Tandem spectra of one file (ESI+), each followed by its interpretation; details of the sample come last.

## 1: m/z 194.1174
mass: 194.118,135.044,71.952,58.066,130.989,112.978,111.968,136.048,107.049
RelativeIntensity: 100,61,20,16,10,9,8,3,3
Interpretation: Likely formula C11H16NO2 ([M]+, ion C11H16NO2+). Confidence 0.81. Retention time: 4.2 min.
Peak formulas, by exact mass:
  58.066 C3H8N+
  107.049 C7H7O+
  135.044 C8H7O2+
  194.118 C11H16NO2+ precursor
Ranked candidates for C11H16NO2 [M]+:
  48% (4-carboxyphenyl)methyl-trimethylazanium, C[N+](C)(C)Cc1ccc(C(=O)O)cc1
  3% (3-carboxyphenyl)methyl-trimethylazanium, C[N+](C)(C)Cc1cccc(C(=O)O)c1
  49% not listed

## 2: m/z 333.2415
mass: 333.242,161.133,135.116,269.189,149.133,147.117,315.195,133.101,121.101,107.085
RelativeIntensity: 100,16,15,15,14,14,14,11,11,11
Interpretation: Likely formula C21H32O3 ([M+H]+, ion C21H33O3+). Class: Steroids and steroid derivatives. Confidence 0.90. Retention time: 4.2 min.
Peak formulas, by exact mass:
  107.085 C8H11+
  121.101 C9H13+
  133.101 C10H13+
  135.116 C10H15+
  147.117 C11H15+
  149.133 C11H17+
  161.133 C12H17+
  333.242 C21H33O3+ precursor
Ranked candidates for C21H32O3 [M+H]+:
  10% CC12CCC3C(CCC4CC(O)CCC43C)C1CC=C2C(=O)CO (in silico)
  7% Alfaxalone, CC(=O)C1CCC2C3CCC4CC(O)CCC4(C)C3C(=O)CC12C
  6% CC(=O)C1=CC(O)C2C3CCC4CC(O)CCC4(C)C3CCC12C
  4% CC(=O)C1CC2C3CCC4CC(O)CCC4(C)C3CCC2(C)C1=O
  3% CC(=O)C12OC1CC1C3CCC4CC(O)CCC4(C)C3CCC12C
  70% not listed

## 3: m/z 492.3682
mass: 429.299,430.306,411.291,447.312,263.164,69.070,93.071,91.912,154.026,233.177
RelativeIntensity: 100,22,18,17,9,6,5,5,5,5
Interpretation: Best ion formula, uncertain: C29H50NO5+. A better scan would help confirm this. Confidence 0.90. Retention time: 4.2 min.
Peak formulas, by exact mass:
  69.070 C5H9+
  93.071 C7H9+
  263.164 C16H23O3+
  411.291 C27H39O3+
  429.299 C27H41O4+
  447.312 C27H43O5+

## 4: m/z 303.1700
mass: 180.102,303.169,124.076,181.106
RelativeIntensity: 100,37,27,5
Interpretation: Best ion formula, uncertain: C17H23N2O3+. Confidence 0.53. Retention time: 4.2 min.
Peak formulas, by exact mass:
  124.076 C7H10NO+
  180.102 C10H14NO2+
  303.169 C17H23N2O3+ precursor

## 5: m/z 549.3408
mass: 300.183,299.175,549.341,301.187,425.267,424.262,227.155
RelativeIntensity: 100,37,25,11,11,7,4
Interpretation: Best ion formula, uncertain: C32H45N4O4+. A better scan would help confirm this. Confidence 0.73. Retention time: 4.3 min.
Peak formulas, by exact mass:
  227.155 C15H19N2+
  299.175 C18H23N2O2+
  300.183 C18H24N2O2+•
  549.341 C32H45N4O4+ precursor

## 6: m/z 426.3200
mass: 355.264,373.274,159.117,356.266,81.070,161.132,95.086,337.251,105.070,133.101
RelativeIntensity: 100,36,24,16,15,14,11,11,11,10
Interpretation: Likely Muricholic acid, CC(CCC(=O)O)C1CCC2C3C(O)C(O)C4CC(O)CCC4(C)C3CCC12C (C24H40O5, [M+NH4]+). Class: Steroids and steroid derivatives. Confidence 0.72. Retention time: 4.3 min.
Peak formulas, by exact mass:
  81.070 C6H9+
  95.086 C7H11+
  105.070 C8H9+
  133.101 C10H13+
  159.117 C12H15+
  161.132 C12H17+
  355.264 C24H35O2+
  373.274 C24H37O3+
Ranked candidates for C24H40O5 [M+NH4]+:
  72% Muricholic acid, CC(CCC(=O)O)C1CCC2C3C(O)C(O)C4CC(O)CCC4(C)C3CCC12C
  5% CC(CCC(=O)O)C1CCC2C3C(O)CC4CC(O)CCC4(C)C3C(O)CC12C
  23% not listed

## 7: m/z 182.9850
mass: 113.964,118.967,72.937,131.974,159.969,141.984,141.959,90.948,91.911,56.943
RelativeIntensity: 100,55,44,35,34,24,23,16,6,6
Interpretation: Likely inorganic or metal-containing ion. Confidence 0.80. Retention time: 4.4 min.

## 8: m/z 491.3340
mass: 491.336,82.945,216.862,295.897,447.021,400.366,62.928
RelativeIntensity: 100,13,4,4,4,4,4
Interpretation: Best ion formula, uncertain: C27H48NaO6+. This ion alone may not settle the call. Retention time: 4.4 min.

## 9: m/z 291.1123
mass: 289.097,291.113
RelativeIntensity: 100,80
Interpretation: Best ion formula, uncertain: C18H15N2O2+. A better scan would help confirm this. Retention time: 4.4 min.

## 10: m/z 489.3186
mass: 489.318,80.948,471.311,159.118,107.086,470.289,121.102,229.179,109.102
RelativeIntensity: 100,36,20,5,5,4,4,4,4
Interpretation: Best ion formula, uncertain: C27H46NaO6+. A better scan would help confirm this. Retention time: 4.4 min.

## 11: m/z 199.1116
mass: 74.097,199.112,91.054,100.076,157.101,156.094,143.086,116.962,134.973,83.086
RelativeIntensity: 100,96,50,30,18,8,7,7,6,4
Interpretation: Composition C14H15O+; not identified further. A better scan would help confirm this. Retention time: 4.4 min.

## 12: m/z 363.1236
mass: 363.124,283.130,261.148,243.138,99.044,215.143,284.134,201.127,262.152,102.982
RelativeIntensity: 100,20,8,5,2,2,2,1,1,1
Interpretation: Likely formula C17H24O5S ([M+Na]+, ion C17H24NaO5S+). This ion alone may not settle the call. Confidence 0.89. Retention time: 4.4 min.
Peak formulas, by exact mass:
  99.044 C5H7O2+
  102.982 CH4NaO2S+
  201.127 C14H17O+
  215.143 C15H19O+
  261.148 C16H21O3+
  283.130 C16H20NaO3+
  363.124 C17H24NaO5S+ precursor

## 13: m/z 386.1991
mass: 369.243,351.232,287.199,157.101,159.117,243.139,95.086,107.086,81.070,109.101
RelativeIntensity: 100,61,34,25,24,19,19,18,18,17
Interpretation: Fragments with one fitting formula: 159.117 C12H15+, 157.101 C12H13+, 109.101 C8H13+, 107.086 C8H11+, 95.086 C7H11+, 81.070 C6H9+. Retention time: 4.4 min.

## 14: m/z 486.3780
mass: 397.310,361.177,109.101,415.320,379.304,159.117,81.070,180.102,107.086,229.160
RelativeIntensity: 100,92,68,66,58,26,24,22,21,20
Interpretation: Best ion formula, uncertain: C27H52NO6+. Confidence 0.84. Retention time: 4.4 min.
Peak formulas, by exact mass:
  81.070 C6H9+
  107.086 C8H11+
  109.101 C8H13+
  159.117 C12H15+
  180.102 C10H14NO2+
  229.160 C16H21O+
  397.310 C27H41O2+
  415.320 C27H43O3+

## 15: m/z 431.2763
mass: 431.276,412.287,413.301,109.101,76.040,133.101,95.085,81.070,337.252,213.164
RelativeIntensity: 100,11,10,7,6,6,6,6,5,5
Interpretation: Best ion formula, uncertain: C24H40NaO5+. Confidence 0.80. Retention time: 4.5 min.
Peak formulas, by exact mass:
  81.070 C6H9+
  95.085 C7H11+
  109.101 C8H13+
  133.101 C10H13+
  213.164 C16H21+
  337.252 C24H33O+
  431.276 C24H40NaO5+ precursor

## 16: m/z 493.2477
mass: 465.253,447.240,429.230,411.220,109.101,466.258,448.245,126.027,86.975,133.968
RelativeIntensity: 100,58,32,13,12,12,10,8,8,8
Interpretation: Precursor loses CO to 465.253. Fragments with one fitting formula: 109.101 C8H13+. Retention time: 4.5 min.

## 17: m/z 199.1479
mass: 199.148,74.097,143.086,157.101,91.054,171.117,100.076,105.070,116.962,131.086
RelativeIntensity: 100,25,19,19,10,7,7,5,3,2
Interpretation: Best ion formula, uncertain: C15H19+. Confidence 0.64. Retention time: 4.5 min.
Peak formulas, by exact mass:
  91.054 C7H7+
  105.070 C8H9+
  131.086 C10H11+
  143.086 C11H11+
  157.101 C12H13+
  171.117 C13H15+
  199.148 C15H19+ precursor

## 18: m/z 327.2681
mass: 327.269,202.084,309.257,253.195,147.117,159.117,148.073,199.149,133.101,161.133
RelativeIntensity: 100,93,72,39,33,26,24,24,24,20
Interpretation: Composition C23H35O+; not identified further. Class: Steroids and steroid derivatives. Confidence 0.99. Retention time: 4.5 min.
Peak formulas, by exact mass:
  133.101 C10H13+
  147.117 C11H15+
  159.117 C12H15+
  161.133 C12H17+
  199.149 C15H19+
  253.195 C19H25+
  309.257 C23H33+
  327.269 C23H35O+ precursor
Ranked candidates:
  8% CC(=O)C(C)C1CCC2C3CC=C4CC(O)CCC4(C)C3CCC12C as [M+H-H2O]+
  7% C#CC(C)C1CCC2C3CC=C4CC(O)CCC4(C)C3CCC12C as [M+H]+
  85% not listed

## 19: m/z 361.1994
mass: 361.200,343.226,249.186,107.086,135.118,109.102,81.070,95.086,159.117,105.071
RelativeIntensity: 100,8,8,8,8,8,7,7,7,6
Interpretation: Best ion formula, uncertain: C21H29O5+. A better scan would help confirm this. Confidence 0.88. Retention time: 4.5 min.
Peak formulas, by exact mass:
  81.070 C6H9+
  95.086 C7H11+
  105.071 C8H9+
  107.086 C8H11+
  109.102 C8H13+
  135.118 C10H15+
  159.117 C12H15+
  361.200 C21H29O5+ precursor

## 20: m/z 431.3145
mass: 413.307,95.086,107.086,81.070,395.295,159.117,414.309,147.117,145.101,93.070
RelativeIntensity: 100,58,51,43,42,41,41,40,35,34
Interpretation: [M+H-2H2O]+ of C27H46O6; probably CC(CCCC(CO)C(=O)O)C1CCC2C3C(O)CC4CC(O)CCC4(C)C3CC(O)C12C or a near isomer. Class: Steroids and steroid derivatives. Confidence 0.87. Retention time: 4.6 min.
Peak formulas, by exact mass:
  81.070 C6H9+
  93.070 C7H9+
  95.086 C7H11+
  107.086 C8H11+
  145.101 C11H13+
  147.117 C11H15+
  159.117 C12H15+
  395.295 C27H39O2+
  413.307 C27H41O3+
Ranked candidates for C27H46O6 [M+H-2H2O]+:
  31% CC(CCCC(CO)C(=O)O)C1CCC2C3C(O)CC4CC(O)CCC4(C)C3CC(O)C12C
  7% CC(CCC(O)C(C)C(=O)O)C1CCC2C3C(O)CC4CC(O)CCC4(C)C3CC(O)C12C
  4% CC(CC(O)CC(C)C1CCC2C3C(O)CC4CC(O)CCC4(C)C3CC(O)C12C)C(=O)O
  58% not listed

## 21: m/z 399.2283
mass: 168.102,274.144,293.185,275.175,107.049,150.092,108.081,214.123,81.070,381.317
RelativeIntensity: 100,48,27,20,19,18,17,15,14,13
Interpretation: Likely formula C23H30N2O4 ([M+H]+, ion C23H31N2O4+). Confidence 0.80. Retention time: 4.6 min.
Peak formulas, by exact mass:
  81.070 C6H9+
  107.049 C7H7O+
  108.081 C7H10N+
  150.092 C9H12NO+
  168.102 C9H14NO2+
  214.123 C14H16NO+
  274.144 C16H20NO3+
  275.175 C16H23N2O2+

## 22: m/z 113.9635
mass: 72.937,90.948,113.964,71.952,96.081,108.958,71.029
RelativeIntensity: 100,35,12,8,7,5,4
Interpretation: Reads as iron adduct ion (FeC2H4NO+). Confidence 0.97. Retention time: 4.6 min.

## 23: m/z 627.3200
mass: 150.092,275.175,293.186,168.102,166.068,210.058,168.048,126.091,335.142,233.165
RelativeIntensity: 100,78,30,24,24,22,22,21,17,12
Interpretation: Best ion formula, uncertain: C33H47N4O6S+. Confidence 0.81. Retention time: 4.6 min.
Peak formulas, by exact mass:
  126.091 C7H12NO+
  150.092 C9H12NO+
  166.068 C9H12NS+
  168.048 C8H10NOS+
  168.102 C9H14NO2+
  210.058 C10H12NO2S+
  233.165 C14H21N2O+
  275.175 C16H23N2O2+
  293.186 C16H25N2O3+

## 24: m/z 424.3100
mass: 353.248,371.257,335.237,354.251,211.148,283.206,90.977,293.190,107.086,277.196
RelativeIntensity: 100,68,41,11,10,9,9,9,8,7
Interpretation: Fragments with one fitting formula: 107.086 C8H11+. Retention time: 4.6 min.

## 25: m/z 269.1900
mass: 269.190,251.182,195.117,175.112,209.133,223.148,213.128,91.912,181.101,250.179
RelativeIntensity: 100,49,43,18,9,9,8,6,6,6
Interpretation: Composition C19H25O+; not identified further. Confidence 1.00. Retention time: 4.6 min.
Peak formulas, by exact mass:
  175.112 C12H15O+
  181.101 C14H13+
  195.117 C15H15+
  209.133 C16H17+
  213.128 C15H17O+
  223.148 C17H19+
  269.190 C19H25O+ precursor

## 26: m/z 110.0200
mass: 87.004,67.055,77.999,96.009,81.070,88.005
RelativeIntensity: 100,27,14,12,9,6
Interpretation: No confident match or formula. Retention time: 4.7 min.

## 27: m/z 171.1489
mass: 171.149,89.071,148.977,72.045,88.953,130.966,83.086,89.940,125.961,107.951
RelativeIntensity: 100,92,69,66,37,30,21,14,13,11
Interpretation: Composition C9H19N2O+; not identified further. Retention time: 4.7 min.

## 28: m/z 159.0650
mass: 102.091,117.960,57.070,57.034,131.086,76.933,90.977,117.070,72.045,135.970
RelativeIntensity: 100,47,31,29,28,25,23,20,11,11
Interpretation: Best ion formula, uncertain: C7H11O4+. The call may need more than this one scan. Retention time: 4.8 min.

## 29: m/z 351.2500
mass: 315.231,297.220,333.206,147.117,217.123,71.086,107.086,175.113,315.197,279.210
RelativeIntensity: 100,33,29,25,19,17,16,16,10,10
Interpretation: Precursor loses 3 H2O to 297.220. Fragments with one fitting formula: 147.117 C11H15+, 107.086 C8H11+, 71.086 C5H11+. Retention time: 4.8 min.

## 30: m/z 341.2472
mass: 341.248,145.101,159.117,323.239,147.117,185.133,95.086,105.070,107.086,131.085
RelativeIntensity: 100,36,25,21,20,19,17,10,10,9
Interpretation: Likely formula C23H36O4 ([M+H-2H2O]+, ion C23H33O2+). Class: Steroids and steroid derivatives. Confidence 0.83. Retention time: 4.8 min.
Peak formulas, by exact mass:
  95.086 C7H11+
  105.070 C8H9+
  107.086 C8H11+
  131.085 C10H11+
  145.101 C11H13+
  147.117 C11H15+
  159.117 C12H15+
  185.133 C14H17+
  341.248 C23H33O2+ precursor

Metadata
Sample origin: Rattus norvegicus
Instrument: Q Exactive
Preparation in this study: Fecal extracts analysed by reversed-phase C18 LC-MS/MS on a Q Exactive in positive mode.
Treatment: control diet
Setting: chronic disruption of rhythms
Material: feces
Study: ONR Primary - Rat - fecal
Keywords: ONR, Stool, metabolomics, sleep, GNPS
